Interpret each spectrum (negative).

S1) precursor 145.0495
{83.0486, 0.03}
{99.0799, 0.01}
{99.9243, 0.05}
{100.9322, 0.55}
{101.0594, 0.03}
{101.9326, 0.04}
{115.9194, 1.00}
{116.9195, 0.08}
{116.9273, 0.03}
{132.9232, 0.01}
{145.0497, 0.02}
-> Reads as inorganic or metal-containing ion. Confidence 0.80. The spectrum may be mixed. Eluted at 608 s. CE 21.5.

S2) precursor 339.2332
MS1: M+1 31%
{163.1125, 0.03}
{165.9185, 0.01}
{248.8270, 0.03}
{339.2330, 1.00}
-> Tentative composition C23H31O2-. Eluted at 604 s. CE 21.5.

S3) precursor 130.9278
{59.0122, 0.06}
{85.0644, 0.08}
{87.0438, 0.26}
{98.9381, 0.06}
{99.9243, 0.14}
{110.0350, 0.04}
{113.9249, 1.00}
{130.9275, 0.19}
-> Reads as inorganic or metal-containing ion. Confidence 0.80. Eluted at 604 s. CE 21.5.

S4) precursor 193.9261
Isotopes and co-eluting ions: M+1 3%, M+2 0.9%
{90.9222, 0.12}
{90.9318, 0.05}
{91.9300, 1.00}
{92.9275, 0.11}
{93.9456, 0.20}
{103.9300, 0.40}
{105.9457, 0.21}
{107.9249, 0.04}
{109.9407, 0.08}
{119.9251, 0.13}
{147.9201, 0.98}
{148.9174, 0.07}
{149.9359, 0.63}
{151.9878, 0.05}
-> Reads as inorganic or metal-containing ion. Confidence 0.80. Eluted at 603 s. CE 21.5.

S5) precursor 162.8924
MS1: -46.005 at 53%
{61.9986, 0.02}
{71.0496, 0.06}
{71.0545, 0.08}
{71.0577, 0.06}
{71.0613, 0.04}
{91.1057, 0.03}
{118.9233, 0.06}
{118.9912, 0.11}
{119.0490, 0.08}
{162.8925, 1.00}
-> Reads as inorganic or metal-containing ion. A better scan would help confirm this. Confidence 0.78. Eluted at 609 s. CE 21.5.

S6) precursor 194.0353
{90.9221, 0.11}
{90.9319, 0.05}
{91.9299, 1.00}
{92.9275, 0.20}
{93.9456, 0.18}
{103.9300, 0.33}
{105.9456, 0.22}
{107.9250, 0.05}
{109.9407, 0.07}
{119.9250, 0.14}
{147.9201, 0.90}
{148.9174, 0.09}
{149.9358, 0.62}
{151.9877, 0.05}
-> Reads as inorganic or metal-containing ion. Confidence 0.80. The spectrum may be mixed. Eluted at 605 s. CE 21.5.

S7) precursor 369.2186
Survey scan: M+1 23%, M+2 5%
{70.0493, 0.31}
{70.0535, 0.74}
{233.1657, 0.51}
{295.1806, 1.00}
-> Tentative composition C22H29N2O3-. A better scan would help confirm this. Eluted at 603 s. CE 21.5.

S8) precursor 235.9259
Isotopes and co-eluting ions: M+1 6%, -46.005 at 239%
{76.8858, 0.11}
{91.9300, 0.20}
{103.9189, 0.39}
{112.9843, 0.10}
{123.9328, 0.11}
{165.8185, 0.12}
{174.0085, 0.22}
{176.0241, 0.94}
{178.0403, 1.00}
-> Reads as inorganic or metal-containing ion. A better scan would help confirm this. Confidence 0.78. Eluted at 606 s. CE 21.5.

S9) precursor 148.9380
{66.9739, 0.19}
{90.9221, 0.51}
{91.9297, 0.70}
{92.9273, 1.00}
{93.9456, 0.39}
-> Reads as inorganic or metal-containing ion. Confidence 0.80. The spectrum may be mixed. Eluted at 602 s. CE 21.5.

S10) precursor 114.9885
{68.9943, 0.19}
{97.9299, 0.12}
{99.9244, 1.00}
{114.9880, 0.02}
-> Reads as inorganic or metal-containing ion. A better scan would help confirm this. Confidence 0.78. The spectrum may be mixed. Eluted at 608 s. CE 21.5.

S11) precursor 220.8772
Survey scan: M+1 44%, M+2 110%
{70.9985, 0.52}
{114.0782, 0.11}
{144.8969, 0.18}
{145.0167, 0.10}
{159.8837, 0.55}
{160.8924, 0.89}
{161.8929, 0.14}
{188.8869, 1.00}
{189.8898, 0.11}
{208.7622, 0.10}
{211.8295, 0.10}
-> Reads as inorganic or metal-containing ion. Confidence 0.80. Eluted at 608 s. CE 21.5.

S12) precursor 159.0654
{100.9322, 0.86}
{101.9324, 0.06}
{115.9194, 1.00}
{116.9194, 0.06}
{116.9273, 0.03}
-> Reads as inorganic or metal-containing ion. Confidence 0.80. The spectrum may be mixed. Eluted at 602 s. CE 21.5.

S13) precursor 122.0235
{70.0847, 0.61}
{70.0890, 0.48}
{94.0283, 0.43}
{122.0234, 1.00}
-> Reads as inorganic or metal-containing ion. A better scan would help confirm this. Confidence 0.77. Eluted at 605 s. CE 21.5.

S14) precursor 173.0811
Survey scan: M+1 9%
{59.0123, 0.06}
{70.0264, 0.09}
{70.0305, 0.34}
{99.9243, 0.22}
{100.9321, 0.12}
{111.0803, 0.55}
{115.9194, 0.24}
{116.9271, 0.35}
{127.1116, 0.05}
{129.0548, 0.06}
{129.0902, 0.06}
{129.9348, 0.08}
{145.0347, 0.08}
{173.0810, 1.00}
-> Reads as inorganic or metal-containing ion. A better scan would help confirm this. Confidence 0.78. Eluted at 606 s. CE 21.5.

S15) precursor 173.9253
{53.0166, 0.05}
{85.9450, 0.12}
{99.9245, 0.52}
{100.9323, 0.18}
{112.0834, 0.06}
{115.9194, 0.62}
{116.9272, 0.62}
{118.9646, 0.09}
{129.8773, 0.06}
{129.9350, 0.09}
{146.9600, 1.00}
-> Reads as inorganic or metal-containing ion. Confidence 0.80. Eluted at 608 s. CE 21.5.

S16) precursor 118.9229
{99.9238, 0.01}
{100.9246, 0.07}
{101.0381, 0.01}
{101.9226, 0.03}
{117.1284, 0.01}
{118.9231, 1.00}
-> Reads as inorganic or metal-containing ion. Confidence 0.80. The spectrum may be mixed. Eluted at 608 s. CE 21.5.

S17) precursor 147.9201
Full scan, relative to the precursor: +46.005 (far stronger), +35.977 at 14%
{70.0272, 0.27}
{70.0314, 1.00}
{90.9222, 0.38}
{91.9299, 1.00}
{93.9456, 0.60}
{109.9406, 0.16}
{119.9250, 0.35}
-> Reads as inorganic or metal-containing ion. Confidence 0.80. Eluted at 606 s. CE 21.5.

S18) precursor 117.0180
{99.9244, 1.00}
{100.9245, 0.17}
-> Reads as inorganic or metal-containing ion. A better scan would help confirm this. Confidence 0.78. The spectrum may be mixed. Eluted at 604 s. CE 21.5.

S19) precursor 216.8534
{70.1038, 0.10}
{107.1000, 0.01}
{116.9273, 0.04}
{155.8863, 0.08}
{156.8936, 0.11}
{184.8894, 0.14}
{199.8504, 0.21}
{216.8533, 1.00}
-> Reads as inorganic or metal-containing ion. Confidence 0.80. Eluted at 604 s. CE 21.5.

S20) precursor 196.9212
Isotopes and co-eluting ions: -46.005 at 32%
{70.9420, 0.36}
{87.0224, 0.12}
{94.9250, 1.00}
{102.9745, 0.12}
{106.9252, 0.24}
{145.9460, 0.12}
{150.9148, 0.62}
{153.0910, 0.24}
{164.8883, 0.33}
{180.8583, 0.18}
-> Reads as inorganic or metal-containing ion. Confidence 0.80. Eluted at 607 s. CE 21.5.

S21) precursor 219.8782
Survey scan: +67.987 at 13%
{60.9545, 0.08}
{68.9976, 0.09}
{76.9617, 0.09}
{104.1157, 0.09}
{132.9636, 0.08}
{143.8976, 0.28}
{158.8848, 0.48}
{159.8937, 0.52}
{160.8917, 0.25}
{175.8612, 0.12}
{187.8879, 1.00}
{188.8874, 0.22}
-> Reads as inorganic or metal-containing ion. Confidence 0.80. Eluted at 608 s. CE 21.5.

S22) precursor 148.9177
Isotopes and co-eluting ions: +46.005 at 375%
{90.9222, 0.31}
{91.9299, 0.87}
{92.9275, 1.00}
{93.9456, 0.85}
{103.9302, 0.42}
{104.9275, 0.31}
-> Reads as inorganic or metal-containing ion. Confidence 0.80. Eluted at 608 s. CE 21.5.

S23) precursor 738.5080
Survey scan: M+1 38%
{52.0549, 0.01}
{82.0587, 0.04}
{93.8989, 0.01}
{152.9952, 0.05} (C3H6O5P-)
{279.2331, 1.00} (C18H31O2-)
{279.2652, 0.01}
{402.2389, 0.01}
{458.2694, 0.04}
{476.2772, 0.01}
{496.5752, 0.01}
{527.6218, 0.01}
{738.5084, 0.74} (C41H73NO8P- precursor)
-> Likely formula C41H74NO8P ([M-H]-, ion C41H73NO8P-). Confidence 0.99. Eluted at 608 s. CE 21.5.
Ranked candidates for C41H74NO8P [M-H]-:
  30% LNAPE 18:2/N-18:2, CCCCCC=CCC=CCCCCCCCC(=O)NCCOP(=O)(O)OCC(O)COC(=O)CCCCCCCC=CCC=CCCCCC
  70% none of these

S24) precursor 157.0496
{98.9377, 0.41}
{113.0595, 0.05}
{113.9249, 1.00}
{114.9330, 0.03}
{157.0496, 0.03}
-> Reads as inorganic or metal-containing ion. Confidence 0.80. The spectrum may be mixed. Eluted at 607 s. CE 21.5.

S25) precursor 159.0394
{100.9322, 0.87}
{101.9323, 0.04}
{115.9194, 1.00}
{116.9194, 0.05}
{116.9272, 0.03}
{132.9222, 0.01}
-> Reads as inorganic or metal-containing ion. Confidence 0.80. The spectrum may be mixed. Eluted at 603 s. CE 21.5.

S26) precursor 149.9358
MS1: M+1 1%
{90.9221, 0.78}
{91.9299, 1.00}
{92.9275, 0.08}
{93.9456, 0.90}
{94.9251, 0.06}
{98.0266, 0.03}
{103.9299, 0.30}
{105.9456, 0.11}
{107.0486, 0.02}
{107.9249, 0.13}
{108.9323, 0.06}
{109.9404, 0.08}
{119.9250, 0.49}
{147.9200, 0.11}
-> Reads as inorganic or metal-containing ion. Confidence 0.80. Eluted at 607 s. CE 21.5.

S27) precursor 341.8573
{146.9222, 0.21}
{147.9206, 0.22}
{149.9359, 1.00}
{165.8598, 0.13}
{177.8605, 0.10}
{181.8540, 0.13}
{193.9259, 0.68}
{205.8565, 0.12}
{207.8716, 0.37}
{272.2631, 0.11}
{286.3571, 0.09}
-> Reads as inorganic or metal-containing ion. Confidence 0.80. Eluted at 604 s. CE 21.5.

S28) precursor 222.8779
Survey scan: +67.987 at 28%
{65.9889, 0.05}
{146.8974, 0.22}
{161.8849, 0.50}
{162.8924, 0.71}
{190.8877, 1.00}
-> Reads as inorganic or metal-containing ion. Confidence 0.80. Eluted at 608 s. CE 21.5.

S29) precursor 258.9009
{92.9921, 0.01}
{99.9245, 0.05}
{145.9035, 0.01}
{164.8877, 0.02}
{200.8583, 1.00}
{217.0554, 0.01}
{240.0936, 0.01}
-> Reads as inorganic or metal-containing ion. A better scan would help confirm this. Confidence 0.78. Eluted at 606 s. CE 21.5.

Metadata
Organism or sample type: Solanum lycopersicum
Instrument: Thermo Q Exactive Plus Orbitrap
Method: C30 reversed phase, negative mode
Extract: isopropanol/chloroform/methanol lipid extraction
Material: roots
Treatment: control (no waterlogging)
Strain: Moneymaker
Sample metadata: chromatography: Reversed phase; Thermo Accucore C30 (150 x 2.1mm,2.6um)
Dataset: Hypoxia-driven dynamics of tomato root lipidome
